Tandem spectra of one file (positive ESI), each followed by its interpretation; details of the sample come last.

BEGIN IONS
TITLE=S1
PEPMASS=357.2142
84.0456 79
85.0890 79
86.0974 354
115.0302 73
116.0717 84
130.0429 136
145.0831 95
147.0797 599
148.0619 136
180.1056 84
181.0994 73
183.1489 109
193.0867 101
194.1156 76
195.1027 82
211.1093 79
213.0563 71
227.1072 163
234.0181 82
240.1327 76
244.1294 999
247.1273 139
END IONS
Best ion formula, uncertain: C16H29N4O5+. Retention time: 0.9 min.
Candidates for C16H28N4O5 [M+H]+, with the chance of each: Ile-Pro-Gln, CCC(C)C(N)C(=O)N1CCCC1C(=O)NC(CCC(N)=O)C(=O)O: 15%; Leu-Gln-Pro, CC(C)CC(N)C(=O)NC(CCC(N)=O)C(=O)N1CCCC1C(=O)O: 5%; Leu-Pro-Gln, CC(C)CC(N)C(=O)N1CCCC1C(=O)NC(CCC(N)=O)C(=O)O: 4%; Ile-Gln-Pro, CCC(C)C(N)C(=O)NC(CCC(N)=O)C(=O)N1CCCC1C(=O)O: 4%; not listed: 72%
Peaks: 247.1273: C10H19N2O5+; 244.1294: C10H18N3O4+; 240.1327: C11H18N3O3+; 195.1027: C11H15O3+; 193.0867: C11H13O3+; 183.1489: C10H19N2O+; 181.0994: C14H13+; 148.0619: C5H10NO4+; 147.0797: C10H11O+; 116.0717: C5H10NO2+; 86.0974: C5H12N+; 84.0456: C4H6NO+

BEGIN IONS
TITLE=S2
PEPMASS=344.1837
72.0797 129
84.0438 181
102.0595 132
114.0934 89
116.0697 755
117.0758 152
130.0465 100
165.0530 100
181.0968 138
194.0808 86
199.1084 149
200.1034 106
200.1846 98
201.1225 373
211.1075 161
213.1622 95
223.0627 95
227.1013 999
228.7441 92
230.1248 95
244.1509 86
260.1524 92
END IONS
Best ion formula, uncertain: C15H26N3O6+. Retention time: 0.7 min.
Candidates for C15H25N3O6 [M+H]+, with the chance of each: Glu-Val-Pro, CC(C)C(NC(=O)C(N)CCC(=O)O)C(=O)N1CCCC1C(=O)O: 22%; Val-Glu-Pro, CC(C)C(N)C(=O)NC(CCC(=O)O)C(=O)N1CCCC1C(=O)O: 11%; not listed: 67%
Peaks: 227.1013: C10H15N2O4+; 213.1622: C11H21N2O2+; 211.1075: C10H15N2O3+; 201.1225: C9H17N2O3+; 200.1034: C8H14N3O3+; 199.1084: C9H15N2O3+; 194.0808: C10H12NO3+; 181.0968: C9H13N2O2+; 116.0697: C5H10NO2+; 84.0438: C4H6NO+; 72.0797: C4H10N+

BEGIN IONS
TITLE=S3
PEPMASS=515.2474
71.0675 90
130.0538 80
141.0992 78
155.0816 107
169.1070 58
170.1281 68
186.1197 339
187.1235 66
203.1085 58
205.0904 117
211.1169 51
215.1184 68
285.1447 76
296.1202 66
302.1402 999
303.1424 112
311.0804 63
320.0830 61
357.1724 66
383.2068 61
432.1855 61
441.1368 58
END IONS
Likely formula C21H34N6O9 ([M+H]+, ion C21H35N6O9+). Likely class: Carboxylic acids and derivatives. This scan alone may not settle the call. Retention time: 1.2 min.
Candidates for C21H34N6O9 [M+H]+, with the chance of each: CC(C)C(NC(=O)C(N)CC(N)=O)C(=O)N1CCCC1C(=O)NCC(=O)NC(CCC(=O)O)C(=O)O (in silico): 17%; not listed: 83%
Peaks: 432.1855: C20H26N5O6+ loss of CH9NO3; 357.1724: C10H25N6O8+; 320.0830: C9H14N5O8+; 311.0804: C8H15N4O9+; 302.1402: C17H20NO4+; 296.1202: C8H18N5O7+; 285.1447: C13H21N2O5+; 215.1184: C13H15N2O+; 203.1085: C13H15O2+; 170.1281: C8H16N3O+; 169.1070: C7H13N4O+; 155.0816: C7H11N2O2+

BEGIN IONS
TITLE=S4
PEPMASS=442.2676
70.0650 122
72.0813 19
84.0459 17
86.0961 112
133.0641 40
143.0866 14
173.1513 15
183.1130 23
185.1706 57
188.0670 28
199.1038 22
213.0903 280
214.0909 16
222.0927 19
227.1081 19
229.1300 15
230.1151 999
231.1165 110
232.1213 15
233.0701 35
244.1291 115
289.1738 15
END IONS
Likely formula C20H35N5O6 ([M+H]+, ion C20H36N5O6+). Retention time: 1.3 min.
Candidates for C20H35N5O6 [M+H]+, with the chance of each: CCC(C)C(N)C(=O)NC(C(=O)N1CCCC1C(=O)NC(CC(N)=O)C(=O)O)C(C)C (in silico): 6%; CC(C)CC(N)C(=O)NC(C(=O)N1CCCC1C(=O)NC(CC(N)=O)C(=O)O)C(C)C (in silico): 4%; not listed: 90%
Peaks: 244.1291: C10H18N3O4+; 213.0903: C14H13O2+; 133.0641: C9H9O+; 86.0961: C5H12N+; 70.0650: C4H8N+

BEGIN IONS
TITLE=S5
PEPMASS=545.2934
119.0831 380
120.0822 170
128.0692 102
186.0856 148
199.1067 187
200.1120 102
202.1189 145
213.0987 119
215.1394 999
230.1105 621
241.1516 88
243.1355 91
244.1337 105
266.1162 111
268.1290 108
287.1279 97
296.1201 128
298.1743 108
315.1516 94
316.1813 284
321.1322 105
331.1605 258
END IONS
Likely formula C23H40N6O9 ([M+H]+, ion C23H41N6O9+). Likely class: Carboxylic acids and derivatives. This scan alone may not settle the call. Retention time: 1.6 min.
Candidates for C23H40N6O9 [M+H]+, with the chance of each: CC(C)C(NC(=O)C1CCCN1C(=O)C(NC(=O)C(CCC(N)=O)NC(=O)C(N)C(C)O)C(C)O)C(=O)O (in silico): 18%; not listed: 82%
Peaks: 316.1813: C9H26N5O7+; 268.1290: C12H18N3O4+; 244.1337: C15H18NO2+; 241.1516: C7H21N4O5+; 215.1394: C10H19N2O3+; 202.1189: C8H16N3O3+; 200.1120: C7H14N5O2+; 199.1067: C9H15N2O3+; 120.0822: C8H10N+; 119.0831: C4H11N2O2+

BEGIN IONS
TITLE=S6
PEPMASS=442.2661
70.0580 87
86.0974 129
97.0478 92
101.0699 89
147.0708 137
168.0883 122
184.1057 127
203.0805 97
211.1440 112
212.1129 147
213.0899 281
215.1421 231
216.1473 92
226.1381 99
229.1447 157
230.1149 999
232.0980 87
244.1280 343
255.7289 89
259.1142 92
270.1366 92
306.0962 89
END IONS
Likely formula C20H35N5O6 ([M+H]+, ion C20H36N5O6+). This scan alone may not settle the call. Retention time: 0.8 min.
Peaks: 270.1366: C13H20NO5+; 232.0980: C13H14NO3+; 226.1381: C7H20N3O5+; 215.1421: C15H19O+; 213.0899: C14H13O2+; 211.1440: C11H19N2O2+; 203.0805: C11H11N2O2+; 101.0699: C4H9N2O+; 86.0974: C5H12N+

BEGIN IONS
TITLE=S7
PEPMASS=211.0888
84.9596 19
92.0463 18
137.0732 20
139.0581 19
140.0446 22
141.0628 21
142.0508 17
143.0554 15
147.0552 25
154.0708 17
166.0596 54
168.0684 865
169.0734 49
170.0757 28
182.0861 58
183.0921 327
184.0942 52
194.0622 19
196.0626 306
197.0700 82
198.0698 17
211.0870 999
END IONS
Likely Pyocyanin, C[n+]1c2ccccc2nc2c([O-])cccc21 (C13H10N2O, [M+H]+). Retention time: 1.5 min.
Candidates for C13H10N2O [M+H]+, with the chance of each: Pyocyanin, C[n+]1c2ccccc2nc2c([O-])cccc21: 88%; not listed: 12%
Peaks: 211.0870: C13H11N2O+ (precursor); 197.0700: C12H9N2O+ loss of CH2; 183.0921: C12H11N2+ loss of CO

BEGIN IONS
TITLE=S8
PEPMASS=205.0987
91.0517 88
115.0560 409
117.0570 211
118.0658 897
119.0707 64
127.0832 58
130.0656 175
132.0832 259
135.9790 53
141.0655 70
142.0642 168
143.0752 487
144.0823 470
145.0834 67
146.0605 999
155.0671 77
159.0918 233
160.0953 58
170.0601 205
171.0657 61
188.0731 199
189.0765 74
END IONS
Likely Tryptophan, NC(Cc1c[nH]c2ccccc12)C(=O)O (C11H12N2O2, [M+H]+). Likely class: Indoles and derivatives. Retention time: 1.3 min.
Candidates for C11H12N2O2 [M+H]+, with the chance of each: Tryptophan, NC(Cc1c[nH]c2ccccc12)C(=O)O: 71%; not listed: 29%
Peaks: 170.0601: C11H8NO+ loss of H2O + NH3; 159.0918: C10H11N2+ tryptophan immonium; 146.0605: C9H8NO+ loss of C2H5NO; 144.0823: C10H10N+ loss of CH3NO2; 142.0642: C10H8N+ loss of CH5NO2; 141.0655: C6H9N2O2+ loss of C5H4; 130.0656: C9H8N+ indolylmethyl (quinolinium); 118.0658: C8H8N+ (*c1c[nH]c2ccccc12); 115.0560: C9H7+ loss of C2H6N2O2; 91.0517: C2H7N2O2+

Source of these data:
Organism or sample type: Pseudomonas aeruginosa
Instrument: microTOF LC
Strain: PA14
Extract: ethyl acetate/methanol
Genotype: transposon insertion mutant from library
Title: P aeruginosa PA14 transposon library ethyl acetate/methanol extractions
